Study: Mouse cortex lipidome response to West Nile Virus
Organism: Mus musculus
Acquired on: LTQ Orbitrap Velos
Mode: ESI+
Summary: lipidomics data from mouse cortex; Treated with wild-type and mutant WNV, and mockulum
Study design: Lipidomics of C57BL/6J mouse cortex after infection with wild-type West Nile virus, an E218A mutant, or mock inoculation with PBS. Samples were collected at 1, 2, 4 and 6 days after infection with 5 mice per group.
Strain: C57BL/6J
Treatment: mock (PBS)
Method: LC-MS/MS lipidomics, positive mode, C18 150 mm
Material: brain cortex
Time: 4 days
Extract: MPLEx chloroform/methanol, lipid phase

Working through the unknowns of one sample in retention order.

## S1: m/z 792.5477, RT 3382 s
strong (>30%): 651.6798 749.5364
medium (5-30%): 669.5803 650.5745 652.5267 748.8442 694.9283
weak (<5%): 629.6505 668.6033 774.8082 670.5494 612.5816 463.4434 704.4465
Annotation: Best ion formula, uncertain: C45H79NO8P+. A better scan would help confirm this.

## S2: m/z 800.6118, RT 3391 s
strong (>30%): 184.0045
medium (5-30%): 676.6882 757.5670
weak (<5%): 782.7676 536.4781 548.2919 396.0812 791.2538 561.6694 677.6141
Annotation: Best ion formula, uncertain: C45H87NO8P+.

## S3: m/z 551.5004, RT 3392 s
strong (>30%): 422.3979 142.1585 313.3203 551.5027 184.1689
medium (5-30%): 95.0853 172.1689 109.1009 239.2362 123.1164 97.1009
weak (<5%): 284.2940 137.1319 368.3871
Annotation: Best ion formula, uncertain: C35H67O4+. A better scan would help confirm this. Some main peaks are unassigned, so the spectrum may be mixed.

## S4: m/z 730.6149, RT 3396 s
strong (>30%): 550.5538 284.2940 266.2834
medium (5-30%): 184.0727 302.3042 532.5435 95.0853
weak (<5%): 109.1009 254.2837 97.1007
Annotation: Probably HexCer 36:0;O2, C42H83NO8, as [M+H]+.
Peaks: 95.0853: C7H11+; 109.1009: C8H13+; 184.0727: C9H12O4+•; 266.2834: C18H36N+; 284.2940: C18H38NO+; 302.3042: C18H40NO2+; 532.5435: C36H70NO+; 550.5538: C36H72NO2+

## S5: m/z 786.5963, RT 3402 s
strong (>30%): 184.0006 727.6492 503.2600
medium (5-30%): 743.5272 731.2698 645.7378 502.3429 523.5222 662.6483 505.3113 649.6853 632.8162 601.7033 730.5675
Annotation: Best ion formula, uncertain: C44H85NO8P+.

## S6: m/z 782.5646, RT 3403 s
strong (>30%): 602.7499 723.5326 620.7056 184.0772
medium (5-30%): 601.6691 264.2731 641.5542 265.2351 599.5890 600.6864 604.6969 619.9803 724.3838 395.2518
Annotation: Best ion formula, uncertain: C44H81NO8P+. Some main peaks are unassigned, so the spectrum may be mixed.

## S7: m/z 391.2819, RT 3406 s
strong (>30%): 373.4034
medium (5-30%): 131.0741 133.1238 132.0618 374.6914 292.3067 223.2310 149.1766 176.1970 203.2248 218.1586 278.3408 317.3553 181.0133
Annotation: Best ion formula, uncertain: C24H39O4+. Some main peaks are unassigned, so the spectrum may be mixed.

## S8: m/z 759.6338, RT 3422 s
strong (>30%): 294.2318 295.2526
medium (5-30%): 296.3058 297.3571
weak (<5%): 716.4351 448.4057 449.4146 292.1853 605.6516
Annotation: A weak lead: SM 38:1;O2, C43H87N2O6P, [M+H]+.

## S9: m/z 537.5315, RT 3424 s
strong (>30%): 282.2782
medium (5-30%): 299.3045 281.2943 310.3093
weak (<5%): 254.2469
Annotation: [M+H]+ of C34H68N2O2; a weak lead is N-[2-(hexadecanoylamino)ethyl]hexadecanamide, CCCCCCCCCCCCCCCC(=O)NCCNC(=O)CCCCCCCCCCCCCCC or something close to it.
Ranked candidates for C34H68N2O2 [M+H]+: N-[2-(hexadecanoylamino)ethyl]hexadecanamide, CCCCCCCCCCCCCCCC(=O)NCCNC(=O)CCCCCCCCCCCCCCC (0.57); CCCCCCCCCCCCCCCCCC(=O)NCCNC(=O)CCCCCCCCCCCCC (in silico) (0.04); other (0.39)
Peaks: 254.2469: C16H32NO+; 281.2943: C18H37N2+; 282.2782: C18H36NO+; 299.3045: C18H39N2O+; 310.3093: C20H40NO+

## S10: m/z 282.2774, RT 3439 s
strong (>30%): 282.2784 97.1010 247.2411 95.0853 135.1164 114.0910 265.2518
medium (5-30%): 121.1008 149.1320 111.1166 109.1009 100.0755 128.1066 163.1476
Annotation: A weak lead: FA 18:1 amide, C18H35NO, [M+H]+.
Peaks: 95.0853: C7H11+; 97.1010: C7H13+; 100.0755: C5H10NO+; 109.1009: C8H13+; 111.1166: C8H15+; 114.0910: C6H12NO+; 121.1008: C9H13+; 128.1066: C7H14NO+; 135.1164: C10H15+; 149.1320: C11H17+; 247.2411: C18H31+; 265.2518: C18H33O+; 282.2784: C18H36NO+ (precursor)

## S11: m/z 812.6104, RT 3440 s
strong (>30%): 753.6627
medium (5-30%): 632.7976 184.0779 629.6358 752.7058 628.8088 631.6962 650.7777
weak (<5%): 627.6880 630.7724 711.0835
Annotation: Best ion formula, uncertain: C46H87NO8P+. Some main peaks are unassigned, so the spectrum may be mixed.

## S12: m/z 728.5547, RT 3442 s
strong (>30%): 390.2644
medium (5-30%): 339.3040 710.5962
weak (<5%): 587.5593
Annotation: Probably PE 36:1, C41H80NO8P, as [M+H-H2O]+. A better scan would help confirm this.
Peaks: 339.3040: C25H39+; 390.2644: C23H36NO4+

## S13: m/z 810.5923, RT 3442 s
strong (>30%): 146.9814 627.5310 605.5485
medium (5-30%): 184.0728 751.5223 810.5964
weak (<5%): 467.2519 264.2679 265.2518 95.0854
Annotation: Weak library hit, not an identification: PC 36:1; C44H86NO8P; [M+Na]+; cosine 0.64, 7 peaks. Neutral losses: C3H9N to 751.5223.

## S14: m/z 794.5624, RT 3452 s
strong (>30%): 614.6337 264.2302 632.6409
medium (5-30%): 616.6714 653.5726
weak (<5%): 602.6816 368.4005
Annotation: Best ion formula, uncertain: C45H81NO8P+. A better scan would help confirm this. Some main peaks are unassigned, so the spectrum may be mixed.

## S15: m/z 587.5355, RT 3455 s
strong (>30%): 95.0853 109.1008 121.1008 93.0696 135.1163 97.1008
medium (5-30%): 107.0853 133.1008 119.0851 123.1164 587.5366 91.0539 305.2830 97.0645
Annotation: Best ion formula, uncertain: C39H71O3+.
Peaks: 91.0539: C7H7+; 93.0696: C7H9+; 95.0853: C7H11+; 97.0645: C6H9O+; 97.1008: C7H13+; 107.0853: C8H11+; 109.1008: C8H13+; 119.0851: C9H11+; 121.1008: C9H13+; 123.1164: C9H15+; 133.1008: C10H13+; 135.1163: C10H15+; 305.2830: C21H37O+; 587.5366: C39H71O3+ (precursor)

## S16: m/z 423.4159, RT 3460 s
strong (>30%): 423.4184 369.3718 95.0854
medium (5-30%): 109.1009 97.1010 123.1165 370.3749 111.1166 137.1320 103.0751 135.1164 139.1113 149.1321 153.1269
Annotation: Candidate ion formulas, none certain: C28H55O2+ 0.39. By mass alone: 153.1269 C10H17O+, 149.1321 C11H17+, 139.1113 C9H15O+, 137.1320 C10H17+, 135.1164 C10H15+, 123.1165 C9H15+, 111.1166 C8H15+, 109.1009 C8H13+, 103.0751 C5H11O2+, 97.1010 C7H13+, 95.0854 C7H11+.

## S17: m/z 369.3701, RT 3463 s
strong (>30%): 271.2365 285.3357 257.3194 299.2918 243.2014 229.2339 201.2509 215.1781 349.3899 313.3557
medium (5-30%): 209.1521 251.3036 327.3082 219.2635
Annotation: Best ion formula, uncertain: C24H49O2+. Some main peaks are unassigned, so the spectrum may be mixed.

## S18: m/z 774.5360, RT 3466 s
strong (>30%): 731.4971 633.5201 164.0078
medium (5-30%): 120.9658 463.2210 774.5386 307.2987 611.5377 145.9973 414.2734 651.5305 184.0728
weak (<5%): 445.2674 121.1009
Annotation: Best ion formula, uncertain: C43H78NNaO7P+. A better scan would help confirm this.
Peaks: 145.9973: C2H6NNaO3P+; 164.0078: C2H8NNaO4P+; 307.2987: C21H39O+; 414.2734: C20H42NNaO4P+; 463.2210: C23H37NaO6P+; 731.4971: C41H73NaO7P+; 774.5386: C43H78NNaO7P+ (precursor)

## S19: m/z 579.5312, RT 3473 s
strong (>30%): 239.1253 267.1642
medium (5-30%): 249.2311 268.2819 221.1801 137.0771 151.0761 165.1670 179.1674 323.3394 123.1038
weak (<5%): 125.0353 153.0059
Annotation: Ion formula C37H71O4+; adduct and structure open. A better scan would help confirm this.

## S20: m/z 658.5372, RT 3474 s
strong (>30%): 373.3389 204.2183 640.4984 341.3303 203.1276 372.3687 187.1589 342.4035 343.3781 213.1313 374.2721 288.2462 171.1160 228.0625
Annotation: Ion formula C41H72NO5+; adduct and structure open. A better scan would help confirm this.

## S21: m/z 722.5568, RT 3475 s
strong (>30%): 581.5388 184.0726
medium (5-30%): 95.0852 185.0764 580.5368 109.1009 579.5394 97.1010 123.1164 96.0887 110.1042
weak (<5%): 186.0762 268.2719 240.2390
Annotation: Best ion formula, uncertain: C39H79NO8P+. The selected precursor is its M+2 isotope peak.

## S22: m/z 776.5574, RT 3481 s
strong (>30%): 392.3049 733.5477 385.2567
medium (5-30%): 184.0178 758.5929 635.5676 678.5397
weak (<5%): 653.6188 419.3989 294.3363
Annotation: Best ion formula, uncertain: C45H79NO7P+.
Peaks: 733.5477: C44H78O6P+

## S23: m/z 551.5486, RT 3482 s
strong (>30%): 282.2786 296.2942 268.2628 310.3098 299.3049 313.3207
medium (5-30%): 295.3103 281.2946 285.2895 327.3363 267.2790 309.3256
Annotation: [M+H]+ of C35H70N2O2; a weak lead is N-[2-(hexadecanoylamino)ethyl]heptadecanamide, CCCCCCCCCCCCCCCCC(=O)NCCNC(=O)CCCCCCCCCCCCCCC or something close to it.
Ranked candidates for C35H70N2O2 [M+H]+: N-[2-(hexadecanoylamino)ethyl]heptadecanamide, CCCCCCCCCCCCCCCCC(=O)NCCNC(=O)CCCCCCCCCCCCCCC (0.57); N-[3-(hexadecanoylamino)propyl]hexadecanamide, CCCCCCCCCCCCCCCC(=O)NCCCNC(=O)CCCCCCCCCCCCCCC (0.08); other (0.35)
Peaks: 267.2790: C17H35N2+; 268.2628: C17H34NO+; 281.2946: C18H37N2+; 282.2786: C18H36NO+; 285.2895: C17H37N2O+; 295.3103: C19H39N2+; 296.2942: C19H38NO+; 299.3049: C18H39N2O+; 309.3256: C20H41N2+; 310.3098: C20H40NO+; 313.3207: C19H41N2O+; 327.3363: C20H43N2O+

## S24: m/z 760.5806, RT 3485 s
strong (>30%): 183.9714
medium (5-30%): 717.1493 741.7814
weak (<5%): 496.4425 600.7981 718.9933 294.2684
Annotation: Best ion formula, uncertain: C42H83NO8P+. A better scan would help confirm this. Some main peaks are unassigned, so the spectrum may be mixed.

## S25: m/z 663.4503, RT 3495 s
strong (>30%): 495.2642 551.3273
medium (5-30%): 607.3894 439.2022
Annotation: Likely Tris(2,4-di-tert-butylphenyl)phosphate, CC(C)(C)c1ccc(OP(=O)(Oc2ccc(C(C)(C)C)cc2C(C)(C)C)Oc2ccc(C(C)(C)C)cc2C(C)(C)C)c(C(C)(C)C)c1 (C42H63O4P, [M+H]+). Class: Organic phosphoric acids and derivatives.
Ranked candidates for C42H63O4P [M+H]+: Tris(2,4-di-tert-butylphenyl)phosphate, CC(C)(C)c1ccc(OP(=O)(Oc2ccc(C(C)(C)C)cc2C(C)(C)C)Oc2ccc(C(C)(C)C)cc2C(C)(C)C)c(C(C)(C)C)c1 (0.80); tris(3,5-ditert-butylphenyl) phosphate, CC(C)(C)c1cc(OP(=O)(Oc2cc(C(C)(C)C)cc(C(C)(C)C)c2)Oc2cc(C(C)(C)C)cc(C(C)(C)C)c2)cc(C(C)(C)C)c1 (0.04); other (0.16)
Peaks: 439.2022: C26H32O4P+; 495.2642: C30H40O4P+; 551.3273: C34H48O4P+; 607.3894: C38H56O4P+

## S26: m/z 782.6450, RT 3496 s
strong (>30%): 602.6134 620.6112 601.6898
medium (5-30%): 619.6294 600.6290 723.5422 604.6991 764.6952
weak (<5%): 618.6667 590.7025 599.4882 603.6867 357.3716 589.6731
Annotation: Best ion formula, uncertain: C46H88NO8+. A better scan would help confirm this.

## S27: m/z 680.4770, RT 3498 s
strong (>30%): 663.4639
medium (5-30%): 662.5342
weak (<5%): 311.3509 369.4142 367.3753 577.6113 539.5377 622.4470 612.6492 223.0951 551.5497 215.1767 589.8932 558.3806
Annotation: Best ion formula, uncertain: C42H67NO4P+. Another ion of the same compound would help confirm this. Some main peaks are unassigned, so the spectrum may be mixed.

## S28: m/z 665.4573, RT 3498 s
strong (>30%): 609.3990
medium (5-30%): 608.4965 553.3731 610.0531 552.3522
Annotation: Best ion formula, uncertain: C42H64O4P+. The selected precursor is its M+2 isotope peak.

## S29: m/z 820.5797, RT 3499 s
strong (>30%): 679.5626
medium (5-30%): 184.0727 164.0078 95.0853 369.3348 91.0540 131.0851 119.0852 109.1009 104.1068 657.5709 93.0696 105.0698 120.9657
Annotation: Ion formula C47H83NO8P+; adduct and structure open.
